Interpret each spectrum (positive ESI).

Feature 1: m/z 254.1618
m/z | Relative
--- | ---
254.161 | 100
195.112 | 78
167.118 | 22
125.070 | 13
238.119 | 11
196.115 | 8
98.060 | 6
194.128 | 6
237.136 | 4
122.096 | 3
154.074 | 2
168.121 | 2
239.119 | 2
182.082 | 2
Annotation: Tentatively Verpacamide A, NC(N)=NCCCC1NC(=O)C2CCCN2C1=O or a related isomer (C11H19N5O2, [M+H]+). Class: Carboxylic acids and derivatives. RT = 0.6 min.
Fragment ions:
98.060 C5H8NO+
125.070 C6H9N2O+
167.118 C9H15N2O+ loss of C2H5N3O
194.128 C10H16N3O+ loss of CH4N2O
195.112 C10H15N2O2+ loss of CH5N3
254.161 precursor
Structure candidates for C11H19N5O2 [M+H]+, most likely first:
Verpacamide A, NC(N)=NCCCC1NC(=O)C2CCCN2C1=O (57%)
none of these (43%)

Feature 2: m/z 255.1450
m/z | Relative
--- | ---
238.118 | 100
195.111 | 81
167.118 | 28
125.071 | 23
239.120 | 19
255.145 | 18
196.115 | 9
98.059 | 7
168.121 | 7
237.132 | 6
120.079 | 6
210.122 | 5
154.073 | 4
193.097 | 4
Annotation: Likely formula C11H18N4O3 ([M+H]+, ion C11H19N4O3+). RT = 0.6 min.
Fragment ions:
98.059 C5H8NO+
125.071 C6H9N2O+
167.118 C9H15N2O+ loss of C2H4N2O2
238.118 C11H16N3O3+ loss of NH3
255.145 precursor
Structure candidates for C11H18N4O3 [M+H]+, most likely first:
NC(=O)NCCCC1NC(=O)C2CCCN2C1=O (in silico) (22%)
none of these (78%)

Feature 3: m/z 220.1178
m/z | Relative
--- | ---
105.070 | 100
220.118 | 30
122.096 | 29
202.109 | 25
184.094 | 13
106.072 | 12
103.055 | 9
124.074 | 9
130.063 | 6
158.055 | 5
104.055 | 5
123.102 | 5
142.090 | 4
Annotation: Tentatively pantothenic acid, CC(C)(CO)C(O)C(=O)NCCC(=O)O (C9H17NO5, [M+H]+). This spectrum alone may not be enough to confirm it. RT = 0.8 min.
Fragment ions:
105.070 C8H9+
122.096 C8H12N+ loss of CH6O5
220.118 precursor
Structure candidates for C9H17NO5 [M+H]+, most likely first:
pantothenic acid, CC(C)(CO)C(O)C(=O)NCCC(=O)O (50%)
none of these (50%)

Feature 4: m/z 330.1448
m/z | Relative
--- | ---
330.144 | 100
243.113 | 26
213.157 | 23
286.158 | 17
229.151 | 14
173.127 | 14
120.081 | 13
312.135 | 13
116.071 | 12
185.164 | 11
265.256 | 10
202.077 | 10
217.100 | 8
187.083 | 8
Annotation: Likely formula C17H19N3O4 ([M+H]+, ion C17H20N3O4+). RT = 3.1 min

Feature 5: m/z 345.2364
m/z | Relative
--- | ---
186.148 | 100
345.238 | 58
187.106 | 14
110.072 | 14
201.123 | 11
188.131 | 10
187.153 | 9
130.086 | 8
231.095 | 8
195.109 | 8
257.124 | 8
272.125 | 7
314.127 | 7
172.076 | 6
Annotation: Ion formula probably C17H33N2O5+. This scan alone may not settle the call. RT = 3.2 min.
Fragment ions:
130.086 C6H12NO2+
172.076 C11H10NO+
186.148 C10H20NO2+
201.123 C9H17N2O3+
345.238 precursor

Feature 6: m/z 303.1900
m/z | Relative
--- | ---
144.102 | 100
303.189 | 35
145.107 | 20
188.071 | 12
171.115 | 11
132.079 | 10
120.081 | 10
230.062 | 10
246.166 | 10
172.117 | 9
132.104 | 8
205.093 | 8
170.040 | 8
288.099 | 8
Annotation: Ion formula probably C14H27N2O5+. This scan alone may not settle the call. RT = 3.2 min.
Fragment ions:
120.081 C8H10N+
144.102 C7H14NO2+
303.189 precursor

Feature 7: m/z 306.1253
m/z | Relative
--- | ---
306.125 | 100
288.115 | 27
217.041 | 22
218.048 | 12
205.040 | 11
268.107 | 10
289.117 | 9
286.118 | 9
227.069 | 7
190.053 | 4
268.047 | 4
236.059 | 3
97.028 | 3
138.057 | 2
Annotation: Likely NCCNc1cc2c(cc1F)c(=O)c(C(=O)O)cn2C1CC1 (C15H16FN3O3, [M+H]+). Class: Quinolines and derivatives. RT = 3.3 min.
Fragment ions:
97.028 C5H5O2+
205.040 C10H6FN2O2+
217.041 C11H6FN2O2+ loss of C4H11NO
218.048 C11H7FN2O2+•
236.059 C11H9FN2O3+•
286.118 C15H16N3O3+ loss of HF
288.115 C15H15FN3O2+ loss of H2O
306.125 precursor
Structure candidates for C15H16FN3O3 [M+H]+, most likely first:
NCCNc1cc2c(cc1F)c(=O)c(C(=O)O)cn2C1CC1 (70%)
none of these (30%)

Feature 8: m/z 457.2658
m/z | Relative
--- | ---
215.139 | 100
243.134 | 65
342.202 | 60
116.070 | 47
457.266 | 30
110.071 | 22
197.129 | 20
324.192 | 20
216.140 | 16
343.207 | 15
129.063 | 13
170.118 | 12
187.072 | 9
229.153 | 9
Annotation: Likely formula C21H36N4O7 ([M+H]+, ion C21H37N4O7+). Class: Carboxylic acids and derivatives. RT = 3.3 min.
Fragment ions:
110.071 C5H8N3+
116.070 C5H10NO2+
170.118 C9H16NO2+
187.072 C7H11N2O4+
197.129 C10H17N2O2+
215.139 C10H19N2O3+
243.134 C11H19N2O4+
324.192 C16H26N3O4+
342.202 C16H28N3O5+
457.266 precursor
Structure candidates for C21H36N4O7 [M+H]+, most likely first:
CCC(C)C(NC(=O)C(N)CCC(=O)O)C(=O)NC(C(=O)N1CCCC1C(=O)O)C(C)C (in silico) (8%)
CC(C)CC(NC(=O)C(N)CCC(=O)O)C(=O)NC(C(=O)N1CCCC1C(=O)O)C(C)C (in silico) (6%)
none of these (86%)

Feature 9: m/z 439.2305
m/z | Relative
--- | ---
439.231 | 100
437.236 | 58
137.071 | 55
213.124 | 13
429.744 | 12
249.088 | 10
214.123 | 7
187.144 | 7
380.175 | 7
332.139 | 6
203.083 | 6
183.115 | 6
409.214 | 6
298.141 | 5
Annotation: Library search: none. No formula scored well. Small ions: 137.071 C7H9N2O+. RT = 3.4 min

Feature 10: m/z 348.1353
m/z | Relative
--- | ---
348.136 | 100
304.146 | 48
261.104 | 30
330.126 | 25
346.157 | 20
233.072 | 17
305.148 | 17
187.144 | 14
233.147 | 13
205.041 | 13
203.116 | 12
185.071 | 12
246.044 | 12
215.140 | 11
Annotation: Likely formula C17H18FN3O4 ([M+H]+, ion C17H19FN3O4+). RT = 3.5 min.
Fragment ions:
205.041 C10H6FN2O2+
215.140 C13H17N3+•
261.104 C14H14FN2O2+ loss of C3H5NO2
304.146 C16H19FN3O2+ loss of CO2
330.126 C17H17FN3O3+ loss of H2O
348.136 precursor
Structure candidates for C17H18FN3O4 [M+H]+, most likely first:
Ofloxacin impurity e, CC1COc2c(N3CCNCC3)c(F)cc3c(=O)c(C(=O)O)cn1c23 (40%)
CC1COc2c(F)c(N3CCNCC3)cc3c(=O)c(C(=O)O)cn1c23 (in silico) (5%)
none of these (55%)

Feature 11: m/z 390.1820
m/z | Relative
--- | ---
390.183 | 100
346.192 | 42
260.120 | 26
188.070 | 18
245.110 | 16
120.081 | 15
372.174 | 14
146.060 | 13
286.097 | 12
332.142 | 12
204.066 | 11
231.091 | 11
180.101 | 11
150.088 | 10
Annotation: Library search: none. No formula scored well. Losses from the precursor: CO2 to 346.192. Small ions: 120.081 C8H10N+. RT = 3.5 min

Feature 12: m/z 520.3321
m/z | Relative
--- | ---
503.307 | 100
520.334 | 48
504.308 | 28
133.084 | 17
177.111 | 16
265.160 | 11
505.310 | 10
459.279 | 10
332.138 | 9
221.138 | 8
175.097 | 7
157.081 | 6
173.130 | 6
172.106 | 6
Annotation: Ion formula probably C22H50NO12+. This ion alone may not settle the call. RT = 3.5 min.
Fragment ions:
177.111 C8H17O4+
221.138 C10H21O5+
265.160 C19H21O+
459.279 C20H43O11+ loss of C2H7NO
503.307 C22H47O12+ loss of NH3
520.334 precursor

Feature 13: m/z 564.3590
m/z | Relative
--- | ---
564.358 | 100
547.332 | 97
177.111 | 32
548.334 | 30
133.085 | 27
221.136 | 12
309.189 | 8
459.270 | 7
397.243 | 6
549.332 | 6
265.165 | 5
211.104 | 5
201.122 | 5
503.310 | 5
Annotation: Likely dodecaethylene glycol, OCCOCCOCCOCCOCCOCCOCCOCCOCCOCCOCCOCCO (C24H50O13, [M+NH4]+). Class: Organooxygen compounds. RT = 3.6 min.
Fragment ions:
133.085 C6H13O3+ (piece *CCOCCOCCO)
177.111 C8H17O4+ (piece *CCOCCOCCOCCO)
265.165 C12H25O6+ (piece *CCOCCOCCOCCOCCOCCO)
309.189 C14H29O7+ (piece *CCOCCOCCOCCOCCOCCOCCO)
547.332 C24H51O13+ loss of NH3
564.358 precursor
Structure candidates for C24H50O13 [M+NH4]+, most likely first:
dodecaethylene glycol, OCCOCCOCCOCCOCCOCCOCCOCCOCCOCCOCCOCCO (79%)
none of these (21%)

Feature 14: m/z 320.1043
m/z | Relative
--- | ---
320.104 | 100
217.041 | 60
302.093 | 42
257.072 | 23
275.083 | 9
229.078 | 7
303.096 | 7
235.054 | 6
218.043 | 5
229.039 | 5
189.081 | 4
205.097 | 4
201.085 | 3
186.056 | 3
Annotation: Tentatively NC(=O)CNc1cc2c(cc1F)c(=O)c(C(=O)O)cn2C1CC1 (C15H14FN3O4, [M+H]+). RT = 3.6 min.
Fragment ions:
186.056 C8H9FNO3+
189.081 C11H10FN2+
205.097 C11H13N2O2+
229.039 C12H6FN2O2+ loss of C3H9NO2
257.072 C14H10FN2O2+ loss of CH5NO2
275.083 C14H12FN2O3+ loss of CH3NO
302.093 C15H13FN3O3+ loss of H2O
320.104 precursor
Structure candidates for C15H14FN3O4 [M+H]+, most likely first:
NC(=O)CNc1cc2c(cc1F)c(=O)c(C(=O)O)cn2C1CC1 (55%)
none of these (45%)

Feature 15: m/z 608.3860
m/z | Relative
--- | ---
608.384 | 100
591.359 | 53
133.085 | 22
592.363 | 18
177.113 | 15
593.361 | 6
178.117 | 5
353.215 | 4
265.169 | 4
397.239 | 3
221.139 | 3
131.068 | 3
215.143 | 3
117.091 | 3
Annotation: Likely HO-PEG13-OH, OCCOCCOCCOCCOCCOCCOCCOCCOCCOCCOCCOCCOCCO (C26H54O14, [M+NH4]+). RT = 3.7 min.
Fragment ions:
117.091 C6H13O2+
133.085 C6H13O3+ (piece *CCOCCOCCO)
177.113 C8H17O4+ (piece *CCOCCOCCOCCO)
215.143 C15H19O+
221.139 C10H21O5+ (piece *CCOCCOCCOCCOCCO)
591.359 C26H55O14+ loss of NH3
608.384 precursor
Structure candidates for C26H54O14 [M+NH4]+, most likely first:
HO-PEG13-OH, OCCOCCOCCOCCOCCOCCOCCOCCOCCOCCOCCOCCOCCO (72%)
none of these (28%)

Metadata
Sample origin: Homo sapiens
Acquired on: maXis
Study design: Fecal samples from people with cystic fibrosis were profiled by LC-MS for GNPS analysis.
Clinical group: cystic fibrosis
Material: feces
Data set: CF Fecal study
